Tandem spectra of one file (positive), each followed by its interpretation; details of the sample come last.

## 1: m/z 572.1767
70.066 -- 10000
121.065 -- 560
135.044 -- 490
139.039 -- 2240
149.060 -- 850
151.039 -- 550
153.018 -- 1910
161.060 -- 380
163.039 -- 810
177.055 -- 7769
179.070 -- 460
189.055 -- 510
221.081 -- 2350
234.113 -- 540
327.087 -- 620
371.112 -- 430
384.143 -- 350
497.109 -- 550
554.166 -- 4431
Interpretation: Tentative composition C28H30NO12+. CE 27.5.
Annotated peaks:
  m/z 554.166 C28H28NO11+ (loss of H2O)
  m/z 497.109 C25H21O11+ (loss of C3H9NO)
  m/z 371.112 C20H19O7+
  m/z 327.087 C18H15O6+
  m/z 234.113 C13H16NO3+
  m/z 221.081 C12H13O4+
  m/z 189.055 C11H9O3+
  m/z 179.070 C10H11O3+
  m/z 177.055 C10H9O3+
  m/z 163.039 C9H7O3+
  m/z 153.018 C7H5O4+
  m/z 151.039 C8H7O3+
  m/z 149.060 C9H9O2+
  m/z 139.039 C7H7O3+
  m/z 135.044 C8H7O2+
  m/z 121.065 C8H9O+
  m/z 70.066 C4H8N+

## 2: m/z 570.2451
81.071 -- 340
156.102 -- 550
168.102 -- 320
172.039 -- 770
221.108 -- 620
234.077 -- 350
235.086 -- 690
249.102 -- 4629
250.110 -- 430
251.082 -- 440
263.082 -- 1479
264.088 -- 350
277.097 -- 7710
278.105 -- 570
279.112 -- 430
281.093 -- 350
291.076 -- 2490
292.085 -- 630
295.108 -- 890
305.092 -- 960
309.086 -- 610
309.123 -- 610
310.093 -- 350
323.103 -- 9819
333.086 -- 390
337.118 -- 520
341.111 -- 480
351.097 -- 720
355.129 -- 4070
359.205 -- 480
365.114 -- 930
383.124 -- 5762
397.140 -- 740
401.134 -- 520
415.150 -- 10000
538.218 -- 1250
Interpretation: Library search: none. Formula candidates: C29H36N3O9+ 0.27. Small ions: 156.102 C8H14NO2+. CE 27.5.

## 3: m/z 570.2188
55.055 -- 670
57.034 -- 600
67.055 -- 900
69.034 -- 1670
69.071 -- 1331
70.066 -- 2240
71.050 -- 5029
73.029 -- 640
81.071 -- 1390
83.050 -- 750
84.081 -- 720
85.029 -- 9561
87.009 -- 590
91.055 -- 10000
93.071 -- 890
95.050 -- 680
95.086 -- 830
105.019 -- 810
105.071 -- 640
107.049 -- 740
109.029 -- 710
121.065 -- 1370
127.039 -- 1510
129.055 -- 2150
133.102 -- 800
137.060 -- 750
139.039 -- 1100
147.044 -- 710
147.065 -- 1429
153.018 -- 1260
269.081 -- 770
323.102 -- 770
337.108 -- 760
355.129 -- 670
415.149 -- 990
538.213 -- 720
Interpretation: Tentative composition C26H36NO13+. CE 27.5.
Annotated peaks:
  m/z 269.081 C16H13O4+
  m/z 153.018 C7H5O4+
  m/z 147.065 C6H11O4+
  m/z 147.044 C9H7O2+
  m/z 139.039 C7H7O3+
  m/z 137.060 C8H9O2+
  m/z 133.102 C10H13+
  m/z 129.055 C6H9O3+
  m/z 127.039 C6H7O3+
  m/z 121.065 C8H9O+
  m/z 109.029 C6H5O2+
  m/z 107.049 C7H7O+
  m/z 105.071 C8H9+
  m/z 105.019 C3H5O4+
  m/z 95.086 C7H11+
  m/z 95.050 C6H7O+
  m/z 93.071 C7H9+
  m/z 91.055 C7H7+
  m/z 87.009 C3H3O3+
  m/z 85.029 C4H5O2+
  m/z 83.050 C5H7O+
  m/z 81.071 C6H9+
  m/z 73.029 C3H5O2+
  m/z 71.050 C4H7O+
  m/z 69.071 C5H9+
  m/z 69.034 C4H5O+
  m/z 67.055 C5H7+
  m/z 57.034 C3H5O+

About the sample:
Species named by the depositors: Calliandra haematocephala
MS platform: Q Exactive
Study: Reference metabolome of Calliandra haematocephala, several tissues, redundant spectra removed
